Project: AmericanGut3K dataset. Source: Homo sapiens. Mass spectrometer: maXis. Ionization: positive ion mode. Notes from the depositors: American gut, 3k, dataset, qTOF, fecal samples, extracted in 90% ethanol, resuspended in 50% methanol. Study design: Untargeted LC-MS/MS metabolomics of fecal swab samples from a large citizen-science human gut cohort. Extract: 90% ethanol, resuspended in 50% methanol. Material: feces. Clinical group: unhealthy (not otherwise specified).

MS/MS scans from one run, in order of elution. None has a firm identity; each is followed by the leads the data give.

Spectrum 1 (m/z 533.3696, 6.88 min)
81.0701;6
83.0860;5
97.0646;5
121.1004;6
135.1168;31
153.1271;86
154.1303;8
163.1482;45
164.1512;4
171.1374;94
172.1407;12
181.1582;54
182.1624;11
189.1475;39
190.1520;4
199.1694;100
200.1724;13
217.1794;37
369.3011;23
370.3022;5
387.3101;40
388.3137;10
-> Tentatively CCCCCCCCCC(CC(=O)OC(CCCCCCC)CC(=O)O)OC1OC(C)C(O)C(O)C1O or a related isomer (C28H52O9, [M+H]+). Likely class: Fatty Acyls. Confidence 0.52.
Chance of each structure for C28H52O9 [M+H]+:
CCCCCCCCCC(CC(=O)OC(CCCCCCC)CC(=O)O)OC1OC(C)C(O)C(O)C1O 26%
CCCCCCCCCC(CC(=O)O)OC(=O)CC(CCCCCCC)OC1OC(C)C(O)C(O)C1O 18%
something else 56%
Peak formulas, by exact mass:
81.0701 C6H9+
83.0860 C6H11+
97.0646 C6H9O+
121.1004 C9H13+
135.1168 C10H15+
153.1271 C10H17O+
163.1482 C12H19+
171.1374 C10H19O2+
181.1582 C12H21O+
189.1475 C10H21O3+
199.1694 C12H23O2+
217.1794 C12H25O3+
387.3101 C22H43O5+

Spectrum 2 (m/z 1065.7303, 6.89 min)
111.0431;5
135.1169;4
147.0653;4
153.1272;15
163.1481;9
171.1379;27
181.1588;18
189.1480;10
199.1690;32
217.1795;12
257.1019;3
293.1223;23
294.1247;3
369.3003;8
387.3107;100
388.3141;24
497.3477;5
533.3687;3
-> Tentatively CCCCCCCCCC(CC(=O)OC(CCCCCCC)CC(=O)O)OC1OC(C)C(O)C(O)C1O or a related isomer (C28H52O9, [2M+H]+). Another ion of the same compound would help confirm this. Confidence 0.51.
Peak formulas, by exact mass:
111.0431 C6H7O2+
147.0653 C6H11O4+
153.1272 C10H17O+
163.1481 C12H19+
171.1379 C10H19O2+
181.1588 C12H21O+
189.1480 C10H21O3+
199.1690 C12H23O2+
217.1795 C12H25O3+
293.1223 C12H21O8+
369.3003 C22H41O4+
387.3107 C22H43O5+
497.3477 C28H49O7+

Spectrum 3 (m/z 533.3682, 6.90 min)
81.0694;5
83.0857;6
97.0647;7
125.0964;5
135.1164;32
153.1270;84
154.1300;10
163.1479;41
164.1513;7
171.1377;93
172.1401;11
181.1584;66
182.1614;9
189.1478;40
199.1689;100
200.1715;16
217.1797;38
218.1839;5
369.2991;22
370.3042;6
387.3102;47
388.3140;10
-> Tentatively CCCCCCCCCC(CC(=O)OC(CCCCCCC)CC(=O)O)OC1OC(C)C(O)C(O)C1O or a related isomer (C28H52O9, [M+H]+). Likely class: Fatty Acyls. Confidence 0.52.
Chance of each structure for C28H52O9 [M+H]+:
CCCCCCCCCC(CC(=O)OC(CCCCCCC)CC(=O)O)OC1OC(C)C(O)C(O)C1O 26%
CCCCCCCCCC(CC(=O)O)OC(=O)CC(CCCCCCC)OC1OC(C)C(O)C(O)C1O 18%
something else 56%
Peak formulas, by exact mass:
81.0694 C6H9+
83.0857 C6H11+
97.0647 C6H9O+
125.0964 C8H13O+
135.1164 C10H15+
153.1270 C10H17O+
163.1479 C12H19+
171.1377 C10H19O2+
181.1584 C12H21O+
189.1478 C10H21O3+
199.1689 C12H23O2+
217.1797 C12H25O3+
369.2991 C22H41O4+
387.3102 C22H43O5+

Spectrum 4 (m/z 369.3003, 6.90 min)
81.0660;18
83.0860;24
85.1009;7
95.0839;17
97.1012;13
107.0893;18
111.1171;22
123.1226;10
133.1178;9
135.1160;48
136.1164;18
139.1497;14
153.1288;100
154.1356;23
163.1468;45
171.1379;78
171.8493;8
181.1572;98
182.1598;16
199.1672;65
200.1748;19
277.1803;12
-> Ion formula C22H41O4+; adduct and structure open. This scan alone may not settle the call.

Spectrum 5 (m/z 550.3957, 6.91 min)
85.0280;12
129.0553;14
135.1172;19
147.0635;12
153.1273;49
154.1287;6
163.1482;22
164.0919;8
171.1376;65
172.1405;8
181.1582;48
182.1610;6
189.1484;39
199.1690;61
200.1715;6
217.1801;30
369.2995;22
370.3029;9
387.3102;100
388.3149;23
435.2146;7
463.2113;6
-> Tentatively CCCCCCCCCCCC(CC(=O)OC(CCCCC)CC(=O)O)OC1OC(C)C(O)C(O)C1O or a related isomer (C28H52O9, [M+NH4]+). Likely class: Fatty Acyls. Confidence 0.52.
Peak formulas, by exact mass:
85.0280 C4H5O2+
129.0553 C6H9O3+
135.1172 C10H15+
153.1273 C10H17O+
163.1482 C12H19+
164.0919 C6H14NO4+
171.1376 C10H19O2+
181.1582 C12H21O+
189.1484 C10H21O3+
199.1690 C12H23O2+
217.1801 C12H25O3+
369.2995 C22H41O4+
387.3102 C22H43O5+

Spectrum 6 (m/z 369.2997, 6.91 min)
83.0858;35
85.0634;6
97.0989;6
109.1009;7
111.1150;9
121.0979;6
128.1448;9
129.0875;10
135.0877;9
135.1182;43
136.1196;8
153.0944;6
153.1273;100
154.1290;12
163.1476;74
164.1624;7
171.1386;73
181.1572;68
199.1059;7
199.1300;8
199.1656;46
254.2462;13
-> Likely the lipid FA 12:1 ester of 3-hydroxydecanoic acid (C22H40O4, [M+H]+). Confidence 0.71.
Peak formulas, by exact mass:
83.0858 C6H11+
109.1009 C8H13+
153.1273 C10H17O+
163.1476 C12H19+
171.1386 C10H19O2+

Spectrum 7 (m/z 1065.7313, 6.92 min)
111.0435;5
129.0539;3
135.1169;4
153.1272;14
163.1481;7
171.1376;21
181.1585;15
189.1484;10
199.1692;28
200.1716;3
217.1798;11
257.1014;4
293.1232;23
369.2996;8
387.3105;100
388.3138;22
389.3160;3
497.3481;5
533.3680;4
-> Likely formula C28H52O9 ([2M+H]+, ion C56H105O18+). Another ion of the same compound would help confirm this. Confidence 0.78.
Peak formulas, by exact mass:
111.0435 C6H7O2+
135.1169 C10H15+
153.1272 C10H17O+
163.1481 C12H19+
171.1376 C10H19O2+
181.1585 C12H21O+
189.1484 C10H21O3+
199.1692 C12H23O2+
217.1798 C12H25O3+
293.1232 C12H21O8+
369.2996 C22H41O4+
387.3105 C22H43O5+
497.3481 C28H49O7+

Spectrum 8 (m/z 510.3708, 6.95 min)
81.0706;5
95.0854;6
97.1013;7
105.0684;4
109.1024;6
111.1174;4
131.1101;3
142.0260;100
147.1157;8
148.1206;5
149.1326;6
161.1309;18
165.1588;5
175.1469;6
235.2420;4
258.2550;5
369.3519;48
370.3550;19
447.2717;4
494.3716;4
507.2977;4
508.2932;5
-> Tentatively CC(C)CCCC(C)C1CCC2C3CC=C4CC(OP(=O)(O)OCCN)CCC4(C)C3CCC12C or a related isomer (C29H52NO4P, [M+H]+). This scan alone may not settle the call. Confidence 0.58.
Chance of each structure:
CC(C)CCCC(C)C1CCC2C3CC=C4CC(OP(=O)(O)OCCN)CCC4(C)C3CCC12C as [M+H]+ 36%
CC(C)CCCC(C)C1CCC2C3CC=C4CC(OP5(=O)OCCO5)CCC4(C)C3CCC12C as [M+NH4]+ 3%
something else 61%
Peak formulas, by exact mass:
81.0706 C6H9+
95.0854 C7H11+
97.1013 C7H13+
111.1174 C8H15+
142.0260 C2H9NO4P+
147.1157 C11H15+
149.1326 C11H17+
175.1469 C13H19+
235.2420 C17H31+
369.3519 C27H45+

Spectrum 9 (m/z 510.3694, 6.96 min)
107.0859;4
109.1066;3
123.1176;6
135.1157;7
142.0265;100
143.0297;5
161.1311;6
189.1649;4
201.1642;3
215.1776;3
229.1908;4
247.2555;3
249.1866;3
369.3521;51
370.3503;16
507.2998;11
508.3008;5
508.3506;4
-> Tentatively CC(C)CCCC(C)C1CCC2C3CC=C4CC(OP(=O)(O)OCCN)CCC4(C)C3CCC12C or a related isomer (C29H52NO4P, [M+H]+). This scan alone may not settle the call. Confidence 0.60.
Chance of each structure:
CC(C)CCCC(C)C1CCC2C3CC=C4CC(OP(=O)(O)OCCN)CCC4(C)C3CCC12C as [M+H]+ 36%
CC(C)CCCC(C)C1CCC2C3CC=C4CC(OP5(=O)OCCO5)CCC4(C)C3CCC12C as [M+NH4]+ 3%
something else 61%
Peak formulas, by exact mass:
135.1157 C10H15+
142.0265 C2H9NO4P+
369.3521 C27H45+

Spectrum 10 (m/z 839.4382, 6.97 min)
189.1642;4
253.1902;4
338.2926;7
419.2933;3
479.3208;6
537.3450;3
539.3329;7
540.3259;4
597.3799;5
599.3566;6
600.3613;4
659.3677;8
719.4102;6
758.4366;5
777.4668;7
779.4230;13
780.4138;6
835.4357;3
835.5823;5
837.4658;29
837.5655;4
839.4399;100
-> Tentative composition C41H68NaO16+. This scan alone may not settle the call.

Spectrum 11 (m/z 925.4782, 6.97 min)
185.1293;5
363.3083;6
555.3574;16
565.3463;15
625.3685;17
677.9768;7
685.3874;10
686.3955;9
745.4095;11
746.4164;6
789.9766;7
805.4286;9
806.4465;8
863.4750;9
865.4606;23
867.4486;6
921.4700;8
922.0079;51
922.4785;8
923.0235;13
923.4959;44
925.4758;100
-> Tentative composition C45H74NaO18+. This scan alone may not settle the call.

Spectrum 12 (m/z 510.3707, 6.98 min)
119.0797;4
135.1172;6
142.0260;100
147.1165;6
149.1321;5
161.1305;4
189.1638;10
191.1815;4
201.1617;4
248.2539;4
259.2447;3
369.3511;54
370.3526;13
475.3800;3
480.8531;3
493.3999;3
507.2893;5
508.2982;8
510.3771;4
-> Tentatively CC(C)CCCC(C)C1CCC2C3CC=C4CC(OP(=O)(O)OCCN)CCC4(C)C3CCC12C or a related isomer (C29H52NO4P, [M+H]+). Likely class: Steroids and steroid derivatives. This scan alone may not settle the call. Confidence 0.57.
Chance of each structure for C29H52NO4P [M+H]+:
CC(C)CCCC(C)C1CCC2C3CC=C4CC(OP(=O)(O)OCCN)CCC4(C)C3CCC12C 15%
something else 85%
Peak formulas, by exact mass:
135.1172 C10H15+
142.0260 C2H9NO4P+
147.1165 C11H15+
149.1321 C11H17+
189.1638 C14H21+
369.3511 C27H45+

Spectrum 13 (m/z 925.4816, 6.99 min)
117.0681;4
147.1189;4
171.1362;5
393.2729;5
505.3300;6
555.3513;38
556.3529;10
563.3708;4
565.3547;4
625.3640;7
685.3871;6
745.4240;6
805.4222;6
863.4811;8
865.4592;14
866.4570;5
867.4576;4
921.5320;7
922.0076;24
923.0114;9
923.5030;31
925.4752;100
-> Precursor loses C2H4O2 to 865.4592. Formula: undetermined. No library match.

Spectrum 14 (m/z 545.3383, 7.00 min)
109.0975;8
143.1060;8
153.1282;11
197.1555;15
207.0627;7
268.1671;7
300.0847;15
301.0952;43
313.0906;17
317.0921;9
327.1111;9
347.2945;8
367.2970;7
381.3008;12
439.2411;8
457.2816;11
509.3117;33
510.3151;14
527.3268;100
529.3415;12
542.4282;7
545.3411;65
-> Precursor loses H2O to 527.3268. Formula: undetermined. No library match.

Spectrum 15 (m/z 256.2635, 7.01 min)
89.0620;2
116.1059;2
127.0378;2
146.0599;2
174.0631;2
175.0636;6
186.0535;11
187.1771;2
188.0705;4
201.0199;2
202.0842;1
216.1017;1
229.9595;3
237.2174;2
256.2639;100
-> Ion formula C16H34NO+; adduct and structure open. This scan alone may not settle the call.

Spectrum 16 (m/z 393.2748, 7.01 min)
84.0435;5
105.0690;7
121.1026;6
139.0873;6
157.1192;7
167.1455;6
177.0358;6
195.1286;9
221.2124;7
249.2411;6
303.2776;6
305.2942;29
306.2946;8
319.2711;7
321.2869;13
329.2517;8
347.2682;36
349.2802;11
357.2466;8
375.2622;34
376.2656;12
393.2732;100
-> Tentative composition C22H37N2O4+.

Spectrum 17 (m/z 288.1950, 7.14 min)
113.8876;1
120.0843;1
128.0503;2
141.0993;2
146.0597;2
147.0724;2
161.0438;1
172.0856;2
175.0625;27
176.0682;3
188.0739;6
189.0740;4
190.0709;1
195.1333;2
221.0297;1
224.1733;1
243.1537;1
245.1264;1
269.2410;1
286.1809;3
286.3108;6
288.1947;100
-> Ion formula C18H26NO2+; adduct and structure open. This scan alone may not settle the call. Confidence 0.97.
Peak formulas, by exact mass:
146.0597 C9H8NO+
175.0625 C10H9NO2+•
288.1947 precursor

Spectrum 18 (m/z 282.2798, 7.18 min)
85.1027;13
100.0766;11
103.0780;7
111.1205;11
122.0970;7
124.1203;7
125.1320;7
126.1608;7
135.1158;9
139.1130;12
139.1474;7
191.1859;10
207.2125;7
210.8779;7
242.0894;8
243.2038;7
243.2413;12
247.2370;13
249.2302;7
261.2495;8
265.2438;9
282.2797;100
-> Ion formula C18H36NO+; adduct and structure open. This scan alone may not settle the call.

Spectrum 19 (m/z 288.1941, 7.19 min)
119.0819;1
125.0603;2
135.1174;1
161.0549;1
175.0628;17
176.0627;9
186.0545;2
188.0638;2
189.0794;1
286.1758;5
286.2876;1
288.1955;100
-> Tentative composition C18H26NO2+. This scan alone may not settle the call. Confidence 0.89.
Peak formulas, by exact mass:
125.0603 C7H9O2+
135.1174 C10H15+
175.0628 C10H9NO2+•
288.1955 precursor

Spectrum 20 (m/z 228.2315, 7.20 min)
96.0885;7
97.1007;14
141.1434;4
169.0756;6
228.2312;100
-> Ion formula C14H30NO+; adduct and structure open.

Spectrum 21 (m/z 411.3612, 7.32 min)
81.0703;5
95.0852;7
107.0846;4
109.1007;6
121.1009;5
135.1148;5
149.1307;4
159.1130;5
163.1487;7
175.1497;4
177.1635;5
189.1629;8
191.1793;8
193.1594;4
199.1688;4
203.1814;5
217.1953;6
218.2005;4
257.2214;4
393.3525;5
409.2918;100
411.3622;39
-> Tentative composition C29H47O+. Much of the strong signal is not assigned to this ion.

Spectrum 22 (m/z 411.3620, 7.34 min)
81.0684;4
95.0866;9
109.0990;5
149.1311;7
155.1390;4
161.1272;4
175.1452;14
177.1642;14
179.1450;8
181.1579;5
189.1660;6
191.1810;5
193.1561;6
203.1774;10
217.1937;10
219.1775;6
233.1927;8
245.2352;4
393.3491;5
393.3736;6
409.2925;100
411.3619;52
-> Tentative composition C29H47O+. Much of the strong signal is not assigned to this ion.
